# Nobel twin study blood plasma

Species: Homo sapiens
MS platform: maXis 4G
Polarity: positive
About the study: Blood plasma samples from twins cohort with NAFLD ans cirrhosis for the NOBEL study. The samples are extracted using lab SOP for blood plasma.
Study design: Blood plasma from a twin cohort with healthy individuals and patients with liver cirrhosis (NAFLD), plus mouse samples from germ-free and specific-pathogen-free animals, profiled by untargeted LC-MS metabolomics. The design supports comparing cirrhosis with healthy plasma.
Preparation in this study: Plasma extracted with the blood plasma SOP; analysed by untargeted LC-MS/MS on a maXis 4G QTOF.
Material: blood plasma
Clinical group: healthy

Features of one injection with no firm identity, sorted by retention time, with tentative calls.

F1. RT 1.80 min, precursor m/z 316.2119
strong (>30%): 102.091 [C5H12NO+] 316.212 [C16H30NO5+ precursor]
medium (5-30%): 123.117 [C9H15+] 171.099
weak (<5%): 81.070 [C6H9+] 84.081 85.008 86.035 90.945 97.053 115.043 119.084 124.119 128.106 132.880 132.991 133.046 144.987 182.082 184.144 195.099 196.040 220.991 257.195 262.056 275.057 282.103 286.172 289.106 291.122 293.823 314.121
Which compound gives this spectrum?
C16H30NO5+; most likely C16H29NO5 as [M+H]+. No structure assigned. This scan alone may not settle the call. (p = 0.75).
Possible structures for C16H29NO5 [M+H]+ (probability): COC(=O)CCC(=O)OCCN1C(C)(C)CC(O)CC1(C)C, p=28%; other, p=72%

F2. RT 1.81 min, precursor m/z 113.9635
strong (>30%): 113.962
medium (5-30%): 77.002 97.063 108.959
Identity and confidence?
Likely iron adduct ion: FeC2H4NO+. This scan alone may not settle the call. (p = 0.94)

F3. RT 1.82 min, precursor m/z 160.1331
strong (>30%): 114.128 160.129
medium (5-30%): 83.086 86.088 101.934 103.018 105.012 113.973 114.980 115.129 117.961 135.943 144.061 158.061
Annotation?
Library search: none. Tentative formulas, best first: C8H18NO2+ 0.37. Losses from the precursor: CH2O2 to 114.128. Low-mass fragments fit 114.128 C7H16N+, 83.086 C6H11+.

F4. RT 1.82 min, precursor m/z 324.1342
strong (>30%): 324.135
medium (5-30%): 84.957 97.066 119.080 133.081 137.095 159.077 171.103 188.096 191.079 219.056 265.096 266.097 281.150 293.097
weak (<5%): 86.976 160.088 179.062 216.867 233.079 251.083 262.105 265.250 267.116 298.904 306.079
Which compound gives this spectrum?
Best ion formula, uncertain: C18H18N3O3+.

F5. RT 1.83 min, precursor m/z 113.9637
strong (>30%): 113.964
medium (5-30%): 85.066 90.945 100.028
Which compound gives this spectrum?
Likely iron adduct ion: FeC2H4NO+. This scan alone may not settle the call. (p = 0.94)

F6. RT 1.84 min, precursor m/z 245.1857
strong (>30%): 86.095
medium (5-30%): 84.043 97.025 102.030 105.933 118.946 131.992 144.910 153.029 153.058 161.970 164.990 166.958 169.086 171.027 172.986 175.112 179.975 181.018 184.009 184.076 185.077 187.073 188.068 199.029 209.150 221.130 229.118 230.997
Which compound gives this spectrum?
The ion is C12H25N2O3+. This scan alone may not settle the call. Some main peaks are unassigned, so the spectrum may be mixed.

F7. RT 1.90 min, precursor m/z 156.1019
strong (>30%): 139.076 [C8H11O2+ (NH3 lost)] 156.102 [C8H14NO2+ precursor]
medium (5-30%): 95.085 [C7H11+ (CH3NO2 lost)] 106.992 113.965 131.973 132.971
weak (<5%): 98.069 113.908 137.096 145.065 146.044
Annotation?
The ion is C8H14NO2+. This scan alone may not settle the call. (p = 0.92)

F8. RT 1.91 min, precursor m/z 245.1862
strong (>30%): 86.096 [C5H12N+]
medium (5-30%): 87.097 139.073 147.981 163.013 181.016 226.963 245.186 [C12H25N2O3+ precursor]
weak (<5%): 82.958 101.066 123.115 130.942 132.101 [C6H14NO2+] 135.036 140.958 141.957 155.102 164.014 165.997 167.949 173.009 184.007 199.180 212.981 217.036 226.181 227.082
Best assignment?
C12H25N2O3+; most likely C12H24N2O3 as [M+H]+. No structure assigned. Likely class: Carboxylic acids and derivatives. This scan alone may not settle the call. (p = 0.84).
Possible structures for C12H24N2O3 [M+H]+ (probability): Leucylleucine, CC(C)CC(N)C(=O)NC(CC(C)C)C(=O)O, p=12%; H-Leu-Ile-OH, CCC(C)C(NC(=O)C(N)CC(C)C)C(=O)O, p=9%; H-Ile-Leu-OH, CCC(C)C(N)C(=O)NC(CC(C)C)C(=O)O, p=5%; Isoleucylisoleucine, CCC(C)C(N)C(=O)NC(C(=O)O)C(C)CC, p=3%; other, p=71%

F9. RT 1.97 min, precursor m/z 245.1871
strong (>30%): 86.095 [C5H12N+] 245.186 [C12H25N2O3+ precursor]
medium (5-30%): 113.964 122.070 125.081 130.976 132.102 [C6H14NO2+] 134.973 135.081 [C9H11O+] 139.983 140.088 155.954 162.006 163.025 178.983 186.111 188.076 191.070 204.017 209.116 212.979 227.948
weak (<5%): 143.998 168.918 205.080
Identity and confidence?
C12H25N2O3+; most likely C12H24N2O3 as [M+H]+. No structure assigned. Likely class: Carboxylic acids and derivatives. This scan alone may not settle the call. (p = 0.84).
Possible structures for C12H24N2O3 [M+H]+ (probability): Leucylleucine, CC(C)CC(N)C(=O)NC(CC(C)C)C(=O)O, p=20%; H-Leu-Ile-OH, CCC(C)C(NC(=O)C(N)CC(C)C)C(=O)O, p=6%; H-Ile-Leu-OH, CCC(C)C(N)C(=O)NC(CC(C)C)C(=O)O, p=4%; other, p=70%

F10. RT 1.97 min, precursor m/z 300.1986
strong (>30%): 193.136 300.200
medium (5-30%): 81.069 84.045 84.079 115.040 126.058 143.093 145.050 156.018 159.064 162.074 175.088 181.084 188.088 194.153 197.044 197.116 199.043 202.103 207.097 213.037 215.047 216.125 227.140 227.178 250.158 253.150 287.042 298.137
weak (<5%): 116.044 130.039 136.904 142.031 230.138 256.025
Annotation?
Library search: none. Formula: undetermined. Low-mass fragments fit 84.045 C4H6NO+, 81.069 C6H9+.

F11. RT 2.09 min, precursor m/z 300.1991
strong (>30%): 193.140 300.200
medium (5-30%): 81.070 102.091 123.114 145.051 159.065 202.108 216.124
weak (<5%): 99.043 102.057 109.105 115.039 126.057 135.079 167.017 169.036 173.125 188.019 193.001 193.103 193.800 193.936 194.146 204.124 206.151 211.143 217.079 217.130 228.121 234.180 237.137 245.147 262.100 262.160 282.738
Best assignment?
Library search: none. Formula: undetermined. Low-mass fragments fit 102.091 C5H12NO+, 81.070 C6H9+.

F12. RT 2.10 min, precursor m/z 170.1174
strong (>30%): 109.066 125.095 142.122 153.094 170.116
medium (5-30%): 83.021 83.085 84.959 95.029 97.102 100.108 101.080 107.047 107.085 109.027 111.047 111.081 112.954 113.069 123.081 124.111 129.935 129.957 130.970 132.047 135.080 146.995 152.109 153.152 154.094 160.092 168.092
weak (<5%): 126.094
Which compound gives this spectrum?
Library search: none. Formula: undetermined. Losses from the precursor: CO to 142.122, H2O + NH3 to 135.080, CH3NO to 125.095, CH2O2 to 124.111. Low-mass fragments fit 124.111 C8H14N+, 123.081 C8H11O+, 107.085 C8H11+, 83.085 C6H11+.

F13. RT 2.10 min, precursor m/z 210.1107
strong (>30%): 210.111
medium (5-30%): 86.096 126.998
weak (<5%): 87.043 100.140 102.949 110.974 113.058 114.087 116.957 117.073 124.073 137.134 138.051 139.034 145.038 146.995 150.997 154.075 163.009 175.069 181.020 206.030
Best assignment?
Best ion formula, uncertain: C9H17NNaO3+. This scan alone may not settle the call.

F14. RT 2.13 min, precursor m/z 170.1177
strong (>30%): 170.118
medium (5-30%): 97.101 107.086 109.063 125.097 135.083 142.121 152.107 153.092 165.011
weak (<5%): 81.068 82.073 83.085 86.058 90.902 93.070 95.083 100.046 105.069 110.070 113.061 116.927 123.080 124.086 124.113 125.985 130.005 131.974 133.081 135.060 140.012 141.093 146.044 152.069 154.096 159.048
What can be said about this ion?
The ion is C9H16NO2+. This scan alone may not settle the call.

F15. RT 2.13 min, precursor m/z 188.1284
strong (>30%): 170.118 [C9H16NO2+ (H2O lost)]
medium (5-30%): 93.069 [C7H9+ (C2H9NO3 lost)] 97.101 [C7H13+ (C2H5NO3 lost)] 107.085 [C8H11+ (CH7NO3 lost)] 125.095 152.106 [C9H14NO+ (2 H2O lost)] 153.092 [C9H13O2+ (H2O + NH3 lost)] 154.093 171.124 181.952 188.129 [C9H18NO3+ precursor]
weak (<5%): 83.086 84.960 100.109 105.934 109.064 109.096 116.953 117.957 124.113 125.127 126.098 128.058 128.965 130.969 135.081 141.087 142.119 143.122 145.933 159.972 161.077 163.975 169.020 169.143 169.836
Which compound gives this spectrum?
C9H18NO3+; most likely C9H17NO3 as [M+H]+. No structure assigned. Likely class: Fatty Acyls. This scan alone may not settle the call. (p = 0.91).
Possible structures for C9H17NO3 [M+H]+ (probability): 9-amino-9-oxononanoic acid, NC(=O)CCCCCCCC(=O)O, p=47%; 8-amino-7-oxononanoic acid, CC(N)C(=O)CCCCCC(=O)O, p=6%; 8-amino-2-methyl-8-oxooctanoic acid, CC(CCCCCC(N)=O)C(=O)O, p=4%; other, p=43%

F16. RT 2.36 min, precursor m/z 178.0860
strong (>30%): 132.080 [C9H10N+ (CH2O2 lost)] 178.087 [C10H12NO2+ precursor]
medium (5-30%): 77.005 84.961 89.058 106.993 112.993 115.055 118.067 119.087 132.993 133.012 133.090 161.083 172.002
Identity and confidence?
C10H12NO2+; most likely C10H11NO2 as [M+H]+. No structure assigned. (p = 0.79)
